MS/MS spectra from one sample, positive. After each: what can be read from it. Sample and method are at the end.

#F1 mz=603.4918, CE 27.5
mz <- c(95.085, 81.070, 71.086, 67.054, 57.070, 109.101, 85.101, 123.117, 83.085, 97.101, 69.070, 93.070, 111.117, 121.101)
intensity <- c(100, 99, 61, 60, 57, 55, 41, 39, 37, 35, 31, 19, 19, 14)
annotation <- c("C7H11+", "C6H9+", "C5H11+", "C5H7+", "C4H9+", "C8H13+", "C6H13+", "C9H15+", "C6H11+", "C7H13+", "C5H9+", "C7H9+", "C8H15+", "C9H13+")
Interpretation: Ion formula probably C36H68NaO5+. The spectrum may be mixed. RT = 19.2 min

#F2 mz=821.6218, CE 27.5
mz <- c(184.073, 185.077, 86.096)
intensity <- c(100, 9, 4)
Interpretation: Probably PC O-40:6, C48H86NO7P, as [M+H]+. What was isolated is the M+1 isotope of that ion. RT = 19.3 min

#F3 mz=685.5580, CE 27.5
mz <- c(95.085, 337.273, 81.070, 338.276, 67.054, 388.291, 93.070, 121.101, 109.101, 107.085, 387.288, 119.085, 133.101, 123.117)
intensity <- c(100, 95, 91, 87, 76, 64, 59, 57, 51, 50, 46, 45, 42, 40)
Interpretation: Low-mass fragments fit 133.101 C10H13+, 123.117 C9H15+, 121.101 C9H13+, 119.085 C9H11+, 109.101 C8H13+, 107.085 C8H11+, 95.085 C7H11+, 93.070 C7H9+, 81.070 C6H9+, 67.054 C5H7+. RT = 19.3 min

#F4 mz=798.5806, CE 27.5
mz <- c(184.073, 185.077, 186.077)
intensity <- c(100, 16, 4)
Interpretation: Ion formula probably C45H83NO8P+. The spectrum may be mixed. RT = 19.4 min

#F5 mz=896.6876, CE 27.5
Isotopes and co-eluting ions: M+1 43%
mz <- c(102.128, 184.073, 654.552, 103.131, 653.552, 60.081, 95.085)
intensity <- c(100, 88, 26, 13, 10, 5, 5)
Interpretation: Low-mass fragments fit 102.128 C6H16N+, 60.081 C3H10N+. RT = 19.4 min

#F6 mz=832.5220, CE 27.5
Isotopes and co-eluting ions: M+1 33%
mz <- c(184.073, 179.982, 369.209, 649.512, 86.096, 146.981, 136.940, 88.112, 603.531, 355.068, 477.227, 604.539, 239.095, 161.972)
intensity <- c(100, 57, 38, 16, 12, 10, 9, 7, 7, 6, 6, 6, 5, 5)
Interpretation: Low-mass fragments fit 88.112 C5H14N+, 86.096 C5H12N+. RT = 19.4 min

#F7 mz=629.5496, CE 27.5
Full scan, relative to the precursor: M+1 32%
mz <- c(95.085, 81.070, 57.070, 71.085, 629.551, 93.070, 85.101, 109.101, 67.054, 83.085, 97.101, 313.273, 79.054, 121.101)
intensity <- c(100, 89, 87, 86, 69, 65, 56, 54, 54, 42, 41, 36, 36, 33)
annotation <- c("C7H11+", "C6H9+", "C4H9+", "C5H11+", "C41H73O4+ precursor", "C7H9+", "C6H13+", "C8H13+", "C5H7+", "C6H11+", "C7H13+", "C19H37O3+", "C6H7+", "C9H13+")
Interpretation: Ion formula probably C41H73O4+. RT = 19.4 min

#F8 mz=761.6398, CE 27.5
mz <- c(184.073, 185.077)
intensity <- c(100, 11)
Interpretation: [M+H]+ of SM 38:1;O2, C43H87N2O6P. What was isolated is the M+2 isotope of that ion. The spectrum may be mixed. RT = 19.5 min

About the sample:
Mass spectrometer: Thermo Q Exactive Orbitrap
Method: positive mode
Run type: pooled QC
Sample metadata: material: Heart; treatment: High Fat Diet; chromatography: Reversed phase; Imtakt Cadenza CD-C18 (150 x 2.1mm, 3um); genotype: CHCHD10 S55L Het
Data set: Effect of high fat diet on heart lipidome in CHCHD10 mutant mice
